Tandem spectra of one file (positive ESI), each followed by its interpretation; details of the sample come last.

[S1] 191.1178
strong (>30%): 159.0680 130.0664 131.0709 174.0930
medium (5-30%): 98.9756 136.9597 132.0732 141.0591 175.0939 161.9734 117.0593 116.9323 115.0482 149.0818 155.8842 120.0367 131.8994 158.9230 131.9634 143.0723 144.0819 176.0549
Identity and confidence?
Ion C11H15N2O+, likely [M+H]+ of C11H14N2O; structure open. Much of the strong signal is not assigned to this ion. tR 3.1 min.

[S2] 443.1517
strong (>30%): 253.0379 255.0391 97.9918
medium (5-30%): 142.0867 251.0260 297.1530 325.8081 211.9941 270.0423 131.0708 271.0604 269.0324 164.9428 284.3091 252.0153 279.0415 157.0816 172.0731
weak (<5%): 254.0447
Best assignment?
Tentative formulas, best first: C20H28KN4O3S+ (90% of fragment height). Top candidate: [M+K]+ of C20H28N4O3S. Assuming C20H28KN4O3S+: assigned ions: 279.0415 C15H12KO3+, 269.0324 C12H10KN2O3+, 252.0153 C11H7KN3O2+, 157.0816 C7H13N2S+, 142.0867 C7H12NO2+, 131.0708 C6H11O3+. tR 3.1 min.

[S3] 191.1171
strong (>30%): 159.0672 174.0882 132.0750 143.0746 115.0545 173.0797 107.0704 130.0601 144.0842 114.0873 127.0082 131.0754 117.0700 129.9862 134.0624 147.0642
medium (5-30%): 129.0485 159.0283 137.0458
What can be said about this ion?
Ion C11H15N2O+, likely [M+H]+ of C11H14N2O; structure open. Much of the strong signal is not assigned to this ion. tR 3.1 min.

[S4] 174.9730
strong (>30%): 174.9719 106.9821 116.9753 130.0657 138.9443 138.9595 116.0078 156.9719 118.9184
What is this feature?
Tentative composition C2H7O5S2+. This scan alone may not settle the call. Much of the strong signal is not assigned to this ion. tR 1.1 min.

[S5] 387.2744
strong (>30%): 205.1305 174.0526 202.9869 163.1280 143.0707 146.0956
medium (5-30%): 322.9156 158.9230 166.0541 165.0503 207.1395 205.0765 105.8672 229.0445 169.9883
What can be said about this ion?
Tentative composition C20H36N4NaO2+. This scan alone may not settle the call. tR 3.9 min.
Annotated peaks: 174.0526 C8H9NNaO2+; 205.1305 C10H18N2NaO+; 207.1395 C13H19O2+

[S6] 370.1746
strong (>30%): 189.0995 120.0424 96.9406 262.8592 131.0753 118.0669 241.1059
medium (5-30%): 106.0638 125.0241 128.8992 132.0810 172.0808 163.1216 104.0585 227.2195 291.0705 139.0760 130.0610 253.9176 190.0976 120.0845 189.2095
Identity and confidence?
Tentative composition C20H24N3O4+. This scan alone may not settle the call. tR 3.8 min.
Annotated peaks: 106.0638 C7H8N+; 118.0669 C8H8N+; 125.0241 C6H5O3+; 130.0610 C4H8N3O2+; 132.0810 C9H10N+; 139.0760 C8H11O2+; 190.0976 C10H12N3O+

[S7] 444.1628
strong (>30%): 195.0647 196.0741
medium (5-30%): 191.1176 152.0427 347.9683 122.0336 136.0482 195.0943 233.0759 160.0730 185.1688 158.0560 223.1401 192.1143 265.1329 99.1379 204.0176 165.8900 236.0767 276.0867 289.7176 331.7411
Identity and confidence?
Ion C22H26N3O5S+, likely [M+H]+ of C22H25N3O5S; structure open. This scan alone may not settle the call. tR 3.9 min.
Annotated peaks: 122.0336 C5H4N3O+; 158.0560 C5H8N3O3+; 160.0730 C5H10N3O3+; 191.1176 C11H15N2O+; 192.1143 C10H14N3O+; 195.0647 C10H11O4+; 233.0759 C12H13N2OS+; 236.0767 C12H14NO2S+; 265.1329 C17H17N2O+
Chance of each structure for C22H25N3O5S [M+H]+: COc1cc(C(=O)NC(=S)N2CC3CC(C2)c2cccc(=O)n2C3)cc(OC)c1OC 0.18; none of these 0.82

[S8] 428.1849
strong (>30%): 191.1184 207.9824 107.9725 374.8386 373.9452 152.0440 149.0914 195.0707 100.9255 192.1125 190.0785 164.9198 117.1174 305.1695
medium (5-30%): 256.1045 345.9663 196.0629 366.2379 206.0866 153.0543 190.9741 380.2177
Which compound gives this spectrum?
Unknown. tR 3.7 min.

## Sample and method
Acquired on: maXis
Preparation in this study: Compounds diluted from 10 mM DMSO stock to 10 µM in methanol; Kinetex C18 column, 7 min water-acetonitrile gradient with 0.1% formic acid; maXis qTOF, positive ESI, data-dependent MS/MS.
Study design: Spectral library of NIH Natural Product Library compounds, each acquired as a single pure compound at 10 µM in methanol by LC-MS/MS. There is no biological comparison; the runs serve as reference spectra.
Sample: material: natural product library compound MLS001141300; run type: standard; method: Bruker maXis qTOF, positive ESI, C18 reversed phase LC-MS/MS
Study: NIH Natural Products Library
MassIVE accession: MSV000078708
